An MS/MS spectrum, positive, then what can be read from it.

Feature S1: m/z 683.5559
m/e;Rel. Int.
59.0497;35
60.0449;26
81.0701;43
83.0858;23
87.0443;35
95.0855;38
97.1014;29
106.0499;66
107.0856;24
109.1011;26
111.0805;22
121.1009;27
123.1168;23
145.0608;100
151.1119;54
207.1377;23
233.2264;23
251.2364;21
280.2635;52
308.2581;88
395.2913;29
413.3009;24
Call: By mass alone: 151.1119 C10H15O+, 145.0608 C5H9N2O3+, 106.0499 C3H8NO3+, 97.1014 C7H13+, 95.0855 C7H11+, 87.0443 C4H7O2+, 81.0701 C6H9+, 59.0497 C3H7O+. Formula candidates: C39H75N2O7+ (score 0.45, explains 100%). Observed at 7.6 min.

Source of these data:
Sample origin: Homo sapiens
Acquired on: Q Exactive
Preparation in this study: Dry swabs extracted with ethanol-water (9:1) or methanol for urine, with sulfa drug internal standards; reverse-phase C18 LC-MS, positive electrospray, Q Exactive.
Material: oral cavity
Extract: ethanol-water (9:1)
Clinical group: healthy
Method: C18 positive ESI, Q Exactive
Study: Amerindians UrbanizationGradient
Repository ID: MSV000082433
